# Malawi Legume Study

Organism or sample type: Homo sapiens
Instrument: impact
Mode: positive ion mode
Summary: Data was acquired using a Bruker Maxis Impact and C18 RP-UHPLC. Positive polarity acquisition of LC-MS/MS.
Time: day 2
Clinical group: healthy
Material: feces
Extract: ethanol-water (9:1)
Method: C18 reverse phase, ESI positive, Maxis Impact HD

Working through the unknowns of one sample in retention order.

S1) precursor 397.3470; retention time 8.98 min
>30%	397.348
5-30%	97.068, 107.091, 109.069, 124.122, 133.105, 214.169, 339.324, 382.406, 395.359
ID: Not annotated.

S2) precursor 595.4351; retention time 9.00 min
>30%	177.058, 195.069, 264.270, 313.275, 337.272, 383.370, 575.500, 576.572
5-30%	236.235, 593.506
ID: Not annotated.

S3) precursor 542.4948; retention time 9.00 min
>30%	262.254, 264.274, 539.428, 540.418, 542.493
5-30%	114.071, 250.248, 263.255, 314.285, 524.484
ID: Tentative composition C36H64NO2+.

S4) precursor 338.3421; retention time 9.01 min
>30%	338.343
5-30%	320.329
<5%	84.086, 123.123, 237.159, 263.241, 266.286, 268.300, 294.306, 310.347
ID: Tentative composition C22H44NO+.

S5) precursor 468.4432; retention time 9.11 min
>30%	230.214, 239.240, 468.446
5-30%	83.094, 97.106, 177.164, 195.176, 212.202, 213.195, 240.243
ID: Tentative composition C29H58NO3+. Confidence 0.52.
Annotated peaks: 177.164: C13H21+; 195.176: C13H23O+; 212.202: C13H26NO+; 230.214: C13H28NO2+; 239.240: C16H31O+; 468.446: C29H58NO3+ (precursor)

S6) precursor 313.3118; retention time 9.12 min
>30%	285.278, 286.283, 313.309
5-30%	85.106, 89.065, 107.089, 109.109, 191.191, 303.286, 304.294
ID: C20H41O2+; most likely C20H40O2 as [M+H]+. No structure assigned. Much of the strong signal is not assigned to this ion.

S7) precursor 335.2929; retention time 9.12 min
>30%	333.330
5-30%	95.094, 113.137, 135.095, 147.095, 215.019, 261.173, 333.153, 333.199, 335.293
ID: Tentative composition C20H40NaO2+. Another ion of the same compound would help confirm this. Much of the strong signal is not assigned to this ion.

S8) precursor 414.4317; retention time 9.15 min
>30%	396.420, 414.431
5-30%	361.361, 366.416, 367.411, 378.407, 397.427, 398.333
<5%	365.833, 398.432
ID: Tentative composition C26H56NO2+. Confidence 0.64.
Annotated peaks: 396.420: C26H54NO+; 414.431: C26H56NO2+ (precursor)
